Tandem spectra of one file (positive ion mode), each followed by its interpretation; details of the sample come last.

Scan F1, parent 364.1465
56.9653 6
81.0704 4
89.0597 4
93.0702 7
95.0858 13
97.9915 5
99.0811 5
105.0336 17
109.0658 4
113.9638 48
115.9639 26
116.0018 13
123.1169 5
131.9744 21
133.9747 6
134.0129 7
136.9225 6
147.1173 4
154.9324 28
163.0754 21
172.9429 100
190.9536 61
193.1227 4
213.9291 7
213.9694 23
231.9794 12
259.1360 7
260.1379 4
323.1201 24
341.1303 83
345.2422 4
Small ions: 123.1169 C9H15+, 95.0858 C7H11+, 93.0702 C7H9+. Retention 343 s.

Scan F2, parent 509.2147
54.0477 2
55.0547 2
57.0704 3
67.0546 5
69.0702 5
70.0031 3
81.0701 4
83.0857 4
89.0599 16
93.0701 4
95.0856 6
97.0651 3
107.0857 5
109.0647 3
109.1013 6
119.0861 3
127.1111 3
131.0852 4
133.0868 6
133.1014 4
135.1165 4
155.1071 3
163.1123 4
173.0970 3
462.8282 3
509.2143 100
Tentative composition C24H38KO9+. Another ion of the same compound would help confirm this. Retention 334 s.
Peak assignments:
  m/z 55.0547 C4H7+
  m/z 57.0704 C4H9+
  m/z 67.0546 C5H7+
  m/z 69.0702 C5H9+
  m/z 81.0701 C6H9+
  m/z 83.0857 C6H11+
  m/z 89.0599 C4H9O2+
  m/z 93.0701 C7H9+
  m/z 95.0856 C7H11+
  m/z 97.0651 C6H9O+
  m/z 107.0857 C8H11+
  m/z 109.0647 C7H9O+
  m/z 109.1013 C8H13+
  m/z 119.0861 C9H11+
  m/z 127.1111 C8H15O+
  m/z 131.0852 C10H11+
  m/z 133.0868 C6H13O3+
  m/z 133.1014 C10H13+
  m/z 135.1165 C10H15+
  m/z 155.1071 C9H15O2+
  m/z 163.1123 C11H15O+
  m/z 173.0970 C12H13O+
  m/z 509.2143 C24H38KO9+ precursor

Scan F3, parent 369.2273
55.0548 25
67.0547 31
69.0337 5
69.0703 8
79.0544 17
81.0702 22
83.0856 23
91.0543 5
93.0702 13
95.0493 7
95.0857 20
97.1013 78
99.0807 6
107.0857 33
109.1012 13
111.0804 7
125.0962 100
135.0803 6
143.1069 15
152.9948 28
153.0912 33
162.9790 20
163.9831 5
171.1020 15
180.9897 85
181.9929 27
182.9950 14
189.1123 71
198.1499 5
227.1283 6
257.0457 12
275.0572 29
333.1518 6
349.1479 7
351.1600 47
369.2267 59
Tentative composition C20H33O6+. Another ion of the same compound would help confirm this. Retention 338 s.
Peak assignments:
  m/z 55.0548 C4H7+
  m/z 67.0547 C5H7+
  m/z 69.0337 C4H5O+
  m/z 69.0703 C5H9+
  m/z 79.0544 C6H7+
  m/z 81.0702 C6H9+
  m/z 83.0856 C6H11+
  m/z 91.0543 C7H7+
  m/z 93.0702 C7H9+
  m/z 95.0493 C6H7O+
  m/z 95.0857 C7H11+
  m/z 97.1013 C7H13+
  m/z 99.0807 C6H11O+
  m/z 107.0857 C8H11+
  m/z 109.1012 C8H13+
  m/z 111.0804 C7H11O+
  m/z 125.0962 C8H13O+
  m/z 135.0803 C9H11O+
  m/z 143.1069 C8H15O2+
  m/z 153.0912 C9H13O2+
  m/z 171.1020 C9H15O3+
  m/z 189.1123 C9H17O4+
  m/z 227.1283 C12H19O4+
  m/z 369.2267 C20H33O6+ precursor

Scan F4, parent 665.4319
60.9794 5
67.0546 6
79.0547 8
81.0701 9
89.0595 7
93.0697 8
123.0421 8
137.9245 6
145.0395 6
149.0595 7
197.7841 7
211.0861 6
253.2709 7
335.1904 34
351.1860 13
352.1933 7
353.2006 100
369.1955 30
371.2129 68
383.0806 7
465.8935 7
Small ions: 93.0697 C7H9+, 89.0595 C4H9O2+, 81.0701 C6H9+, 79.0547 C6H7+, 67.0546 C5H7+. Retention 339 s.

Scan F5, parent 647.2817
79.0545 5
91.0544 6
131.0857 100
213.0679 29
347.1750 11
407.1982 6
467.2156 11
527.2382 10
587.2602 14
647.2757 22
Mass differences fit C2H4O2 to 587.2602. Small ions: 131.0857 C10H11+, 91.0544 C7H7+, 79.0545 C6H7+. Retention 350 s.

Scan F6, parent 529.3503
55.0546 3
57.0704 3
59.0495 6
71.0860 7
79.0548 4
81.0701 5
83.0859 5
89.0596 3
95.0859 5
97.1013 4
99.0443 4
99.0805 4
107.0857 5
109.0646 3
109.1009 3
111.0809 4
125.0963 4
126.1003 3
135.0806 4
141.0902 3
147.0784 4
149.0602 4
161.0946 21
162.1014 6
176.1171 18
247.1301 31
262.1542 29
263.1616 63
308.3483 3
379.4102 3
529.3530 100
Small ions: 135.0806 C9H11O+, 125.0963 C8H13O+, 111.0809 C7H11O+, 107.0857 C8H11+, 99.0805 C6H11O+, 99.0443 C5H7O2+, 97.1013 C7H13+, 95.0859 C7H11+, 83.0859 C6H11+, 81.0701 C6H9+, 79.0548 C6H7+, 71.0860 C5H11+, 59.0495 C3H7O+. Tentative formulas, best first: C30H50NaO6+, score 0.09. Retention 341 s.

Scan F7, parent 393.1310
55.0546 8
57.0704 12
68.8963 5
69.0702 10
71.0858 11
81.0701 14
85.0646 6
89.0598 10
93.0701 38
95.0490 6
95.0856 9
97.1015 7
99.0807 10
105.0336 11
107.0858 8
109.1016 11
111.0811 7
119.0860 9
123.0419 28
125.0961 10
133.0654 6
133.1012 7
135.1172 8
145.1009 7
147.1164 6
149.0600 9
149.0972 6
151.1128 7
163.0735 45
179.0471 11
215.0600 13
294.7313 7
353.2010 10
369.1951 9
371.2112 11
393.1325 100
Small ions: 147.1164 C11H15+, 145.1009 C11H13+, 135.1172 C10H15+, 133.1012 C10H13+, 125.0961 C8H13O+, 119.0860 C9H11+, 111.0811 C7H11O+, 109.1016 C8H13+, 107.0858 C8H11+, 99.0807 C6H11O+, 97.1015 C7H13+, 95.0856 C7H11+, 95.0490 C6H7O+, 93.0701 C7H9+, 89.0598 C4H9O2+, 85.0646 C5H9O+, 81.0701 C6H9+, 71.0858 C5H11+, 69.0702 C5H9+, 57.0704 C4H9+, 55.0546 C4H7+. Commonly read as 89.0598 (polyethylene glycol unit), though other structures fit. Tentative formulas, best first: C21H22NaO6+, score 0.10. Retention 332 s.

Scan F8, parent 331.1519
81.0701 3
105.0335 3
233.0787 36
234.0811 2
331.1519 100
C17H24NaO5+; most likely C17H24O5 as [M+Na]+. No structure assigned. Retention 338 s.
Peak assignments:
  m/z 81.0701 C6H9+
  m/z 105.0335 C7H5O+
  m/z 233.0787 C11H14NaO4+ loss of C6H10O
  m/z 331.1519 C17H24NaO5+ precursor

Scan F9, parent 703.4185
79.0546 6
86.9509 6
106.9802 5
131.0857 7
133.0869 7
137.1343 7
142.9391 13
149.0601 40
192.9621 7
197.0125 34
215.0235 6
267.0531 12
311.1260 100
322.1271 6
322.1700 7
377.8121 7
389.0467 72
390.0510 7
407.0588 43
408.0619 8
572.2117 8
Small ions: 131.0857 C10H11+, 79.0546 C6H7+. Retention 346 s.

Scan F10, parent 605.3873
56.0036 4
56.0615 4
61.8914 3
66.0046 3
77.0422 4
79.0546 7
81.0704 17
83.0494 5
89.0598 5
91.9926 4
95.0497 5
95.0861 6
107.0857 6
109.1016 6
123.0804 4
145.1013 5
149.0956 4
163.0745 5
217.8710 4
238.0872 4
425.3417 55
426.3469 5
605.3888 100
Small ions: 145.1013 C11H13+, 123.0804 C8H11O+, 109.1016 C8H13+, 107.0857 C8H11+, 95.0861 C7H11+, 95.0497 C6H7O+, 89.0598 C4H9O2+, 83.0494 C5H7O+, 81.0704 C6H9+, 79.0546 C6H7+. Retention 345 s.

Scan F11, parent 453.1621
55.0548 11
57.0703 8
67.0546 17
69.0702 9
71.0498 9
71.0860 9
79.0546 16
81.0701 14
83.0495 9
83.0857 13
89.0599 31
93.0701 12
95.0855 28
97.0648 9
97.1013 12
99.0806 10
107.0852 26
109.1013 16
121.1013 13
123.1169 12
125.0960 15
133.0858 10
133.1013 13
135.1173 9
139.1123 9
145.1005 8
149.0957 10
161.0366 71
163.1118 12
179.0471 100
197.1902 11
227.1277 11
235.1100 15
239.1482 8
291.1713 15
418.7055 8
Small ions: 163.1118 C11H15O+, 139.1123 C9H15O+, 135.1173 C10H15+, 133.1013 C10H13+, 133.0858 C6H13O3+, 125.0960 C8H13O+, 123.1169 C9H15+, 121.1013 C9H13+, 109.1013 C8H13+, 107.0852 C8H11+, 99.0806 C6H11O+, 97.1013 C7H13+, 97.0648 C6H9O+, 95.0855 C7H11+, 93.0701 C7H9+, 89.0599 C4H9O2+, 83.0857 C6H11+, 83.0495 C5H7O+, 81.0701 C6H9+, 79.0546 C6H7+, 71.0860 C5H11+, 71.0498 C4H7O+, 69.0702 C5H9+, 67.0546 C5H7+, 57.0703 C4H9+, 55.0548 C4H7+. Commonly read as 89.0599 (polyethylene glycol unit), though other structures fit. Retention 334 s.

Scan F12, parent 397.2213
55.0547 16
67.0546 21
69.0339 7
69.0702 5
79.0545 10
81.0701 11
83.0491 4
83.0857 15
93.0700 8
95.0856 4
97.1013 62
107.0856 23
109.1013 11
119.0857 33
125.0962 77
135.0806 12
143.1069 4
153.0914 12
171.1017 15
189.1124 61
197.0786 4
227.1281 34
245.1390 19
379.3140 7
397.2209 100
Tentative composition C21H33O7+. Another ion of the same compound would help confirm this. Retention 335 s.
Peak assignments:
  m/z 55.0547 C4H7+
  m/z 67.0546 C5H7+
  m/z 69.0339 C4H5O+
  m/z 69.0702 C5H9+
  m/z 79.0545 C6H7+
  m/z 81.0701 C6H9+
  m/z 83.0491 C5H7O+
  m/z 83.0857 C6H11+
  m/z 93.0700 C7H9+
  m/z 95.0856 C7H11+
  m/z 97.1013 C7H13+
  m/z 107.0856 C8H11+
  m/z 109.1013 C8H13+
  m/z 119.0857 C9H11+
  m/z 125.0962 C8H13O+
  m/z 135.0806 C9H11O+
  m/z 143.1069 C8H15O2+
  m/z 153.0914 C9H13O2+
  m/z 171.1017 C9H15O3+
  m/z 189.1124 C9H17O4+
  m/z 227.1281 C12H19O4+
  m/z 245.1390 C12H21O5+
  m/z 397.2209 C21H33O7+ precursor

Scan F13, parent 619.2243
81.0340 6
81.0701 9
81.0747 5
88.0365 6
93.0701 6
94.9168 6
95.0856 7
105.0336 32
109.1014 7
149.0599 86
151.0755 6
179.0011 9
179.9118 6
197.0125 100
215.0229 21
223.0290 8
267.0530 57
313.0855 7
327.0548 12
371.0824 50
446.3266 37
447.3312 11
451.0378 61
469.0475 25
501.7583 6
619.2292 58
Small ions: 109.1014 C8H13+, 95.0856 C7H11+, 93.0701 C7H9+, 81.0701 C6H9+, 81.0340 C5H5O+. Retention 347 s.

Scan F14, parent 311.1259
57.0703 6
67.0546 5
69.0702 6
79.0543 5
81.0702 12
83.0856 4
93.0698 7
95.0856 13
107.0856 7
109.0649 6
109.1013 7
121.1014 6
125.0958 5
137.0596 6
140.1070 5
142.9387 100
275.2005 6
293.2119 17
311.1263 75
Small ions: 121.1014 C9H13+, 109.1013 C8H13+, 109.0649 C7H9O+, 107.0856 C8H11+, 95.0856 C7H11+, 93.0698 C7H9+, 81.0702 C6H9+, 69.0702 C5H9+, 57.0703 C4H9+. Retention 344 s.

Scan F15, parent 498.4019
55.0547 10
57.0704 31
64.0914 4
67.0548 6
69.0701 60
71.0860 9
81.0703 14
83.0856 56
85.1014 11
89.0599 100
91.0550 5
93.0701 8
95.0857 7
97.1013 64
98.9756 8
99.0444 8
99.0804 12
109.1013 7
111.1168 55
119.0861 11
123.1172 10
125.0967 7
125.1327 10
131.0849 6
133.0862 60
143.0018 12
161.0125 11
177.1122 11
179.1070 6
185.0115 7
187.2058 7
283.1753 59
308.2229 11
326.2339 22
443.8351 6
Tentatively CCCCCCCCCCCOCCOCCOCCOCCOCCOCCOCCO or a related isomer (C25H52O8, [M+NH4]+). Retention 333 s.
Ranked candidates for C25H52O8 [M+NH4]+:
  CCCCCCCCCCCC(O)COCCOCCOCCOCCOCCOCCO (in silico), p=0.10
  CCCCCCCCCCCOCCOCCOCCOCCOCCOCCOCCO, p=0.04
  not listed, p=0.86
Peak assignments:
  m/z 55.0547 C4H7+
  m/z 57.0704 C4H9+
  m/z 67.0548 C5H7+
  m/z 69.0701 C5H9+
  m/z 71.0860 C5H11+
  m/z 81.0703 C6H9+
  m/z 83.0856 C6H11+
  m/z 85.1014 C6H13+
  m/z 89.0599 C4H9O2+
  m/z 91.0550 C7H7+
  m/z 93.0701 C7H9+
  m/z 95.0857 C7H11+
  m/z 97.1013 C7H13+
  m/z 99.0444 C5H7O2+
  m/z 99.0804 C6H11O+
  m/z 109.1013 C8H13+
  m/z 111.1168 C8H15+
  m/z 119.0861 C9H11+
  m/z 123.1172 C9H15+
  m/z 125.0967 C8H13O+
  m/z 125.1327 C9H17+
  m/z 131.0849 C10H11+
  m/z 133.0862 C6H13O3+
  m/z 177.1122 C8H17O4+
  m/z 179.1070 C11H15O2+
  m/z 187.2058 C12H27O+
  m/z 283.1753 C12H27O7+

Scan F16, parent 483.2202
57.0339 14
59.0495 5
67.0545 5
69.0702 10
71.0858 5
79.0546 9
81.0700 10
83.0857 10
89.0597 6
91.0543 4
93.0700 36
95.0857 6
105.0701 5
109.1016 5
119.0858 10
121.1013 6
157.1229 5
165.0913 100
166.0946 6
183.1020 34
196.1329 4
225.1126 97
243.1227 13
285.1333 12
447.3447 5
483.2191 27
Tentative composition C22H36NaO10+. Another ion of the same compound would help confirm this. Retention 337 s.
Peak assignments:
  m/z 57.0339 C3H5O+
  m/z 59.0495 C3H7O+
  m/z 67.0545 C5H7+
  m/z 69.0702 C5H9+
  m/z 71.0858 C5H11+
  m/z 79.0546 C6H7+
  m/z 81.0700 C6H9+
  m/z 83.0857 C6H11+
  m/z 89.0597 C4H9O2+
  m/z 91.0543 C7H7+
  m/z 93.0700 C7H9+
  m/z 95.0857 C7H11+
  m/z 105.0701 C8H9+
  m/z 109.1016 C8H13+
  m/z 119.0858 C9H11+
  m/z 121.1013 C9H13+
  m/z 157.1229 C9H17O2+
  m/z 165.0913 C10H13O2+
  m/z 183.1020 C10H15O3+
  m/z 225.1126 C12H17O4+
  m/z 243.1227 C12H19O5+
  m/z 285.1333 C14H21O6+
  m/z 483.2191 C22H36NaO10+ precursor

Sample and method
Source: Homo sapiens
Acquired on: Q Exactive
Extract: 50% methanol
Material: feces
Method: C18 RP-UHPLC Q Exactive positive
Swab type: S2
Title: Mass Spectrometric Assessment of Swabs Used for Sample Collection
